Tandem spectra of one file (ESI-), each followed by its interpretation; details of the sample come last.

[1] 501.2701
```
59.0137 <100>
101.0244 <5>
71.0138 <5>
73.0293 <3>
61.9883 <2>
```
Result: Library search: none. Tentative formulas, best first: C25H41O10- 0.87. Under C25H41O10-: assigned ions: 101.0244 C4H5O3-, 71.0138 C3H3O2-, 59.0137 C2H3O2-. Collision energy 27.5.

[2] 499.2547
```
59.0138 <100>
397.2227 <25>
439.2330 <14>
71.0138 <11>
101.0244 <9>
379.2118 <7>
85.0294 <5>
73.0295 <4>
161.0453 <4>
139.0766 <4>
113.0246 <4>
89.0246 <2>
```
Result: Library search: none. No confident formula. By mass alone: 101.0244 C4H5O3-, 85.0294 C4H5O2-, 71.0138 C3H3O2-, 59.0138 C2H3O2-. Collision energy 27.5.

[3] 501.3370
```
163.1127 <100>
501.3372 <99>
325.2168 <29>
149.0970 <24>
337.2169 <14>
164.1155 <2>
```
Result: Tentatively Cc1cc(Cc2cc(C(C)(C)C)cc(Cc3cc(C)cc(C(C)(C)C)c3O)c2O)c(O)c(C(C)(C)C)c1 or a related isomer (C34H46O3, [M-H]-). Likely class: Benzene and substituted derivatives. Collision energy 27.5.
Chance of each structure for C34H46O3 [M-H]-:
- Cc1cc(Cc2cc(C(C)(C)C)cc(Cc3cc(C)cc(C(C)(C)C)c3O)c2O)c(O)c(C(C)(C)C)c1 (42%)
- Cc1cc(C(C)(C)C)cc(Cc2cc(C(C)(C)C)cc(Cc3cc(C(C)(C)C)cc(C)c3O)c2O)c1O (29%)
- Cc1cc(Cc2ccc(C(C)(C)C)c(Cc3cc(C)cc(C(C)(C)C)c3O)c2O)c(O)c(C(C)(C)C)c1 (4%)
- none of these (25%)
Assigned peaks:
- 149.0970: C10H13O-
- 163.1127: C11H15O-
- 501.3372: precursor

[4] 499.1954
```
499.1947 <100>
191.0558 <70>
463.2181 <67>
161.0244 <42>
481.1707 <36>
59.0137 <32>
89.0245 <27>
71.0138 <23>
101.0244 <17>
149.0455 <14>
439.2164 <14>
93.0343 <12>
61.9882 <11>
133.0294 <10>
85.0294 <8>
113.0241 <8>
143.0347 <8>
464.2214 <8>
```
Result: Best ion formula, uncertain: C21H36ClO11-. Collision energy 27.5.
Assigned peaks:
- 59.0137: C2H3O2-
- 71.0138: C3H3O2-
- 85.0294: C4H5O2-
- 89.0245: C3H5O3-
- 93.0343: C6H5O-
- 101.0244: C4H5O3-
- 113.0241: C5H5O3-
- 133.0294: C8H5O2-
- 143.0347: C6H7O4-
- 149.0455: C5H9O5-
- 161.0244: C9H5O3-
- 191.0558: C7H11O6-
- 463.2181: C21H35O11- (loss of HCl)
- 499.1947: precursor

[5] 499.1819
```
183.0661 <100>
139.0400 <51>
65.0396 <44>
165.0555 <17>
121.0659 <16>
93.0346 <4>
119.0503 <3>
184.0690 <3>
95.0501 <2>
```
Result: Best ion formula, uncertain: C23H31O12-. Collision energy 27.5.
Assigned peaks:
- 65.0396: C5H5-
- 121.0659: C8H9O-
- 139.0400: C7H7O3-
- 165.0555: C9H9O3-
- 183.0661: C9H11O4-

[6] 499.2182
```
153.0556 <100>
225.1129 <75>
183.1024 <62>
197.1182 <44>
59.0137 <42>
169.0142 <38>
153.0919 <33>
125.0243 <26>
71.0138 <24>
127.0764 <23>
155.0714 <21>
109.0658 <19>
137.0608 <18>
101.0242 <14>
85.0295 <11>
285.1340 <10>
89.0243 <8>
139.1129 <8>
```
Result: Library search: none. No confident formula. By mass alone: 155.0714 C8H11O3-, 153.0556 C8H9O3-, 139.1129 C9H15O-, 127.0764 C7H11O2-, 125.0243 C6H5O3-, 109.0658 C7H9O-, 101.0242 C4H5O3-, 89.0243 C3H5O3-, 85.0295 C4H5O2-, 71.0138 C3H3O2-, 59.0137 C2H3O2-. Collision energy 27.5.

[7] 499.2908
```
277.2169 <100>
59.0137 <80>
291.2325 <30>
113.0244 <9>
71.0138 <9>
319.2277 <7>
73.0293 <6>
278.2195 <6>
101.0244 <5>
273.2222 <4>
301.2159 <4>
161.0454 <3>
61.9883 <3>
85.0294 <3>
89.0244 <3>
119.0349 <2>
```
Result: Best ion formula, uncertain: C26H43O9-. Collision energy 27.5.

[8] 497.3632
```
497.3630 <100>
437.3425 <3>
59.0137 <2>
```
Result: The ion is C32H49O4-. Collision energy 27.5.
Assigned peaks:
- 59.0137: C2H3O2-
- 437.3425: C30H45O2- (loss of C2H4O2)
- 497.3630: precursor

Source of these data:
Source given for the study: Forsythia viridissima
Instrument: Q Exactive
Dataset: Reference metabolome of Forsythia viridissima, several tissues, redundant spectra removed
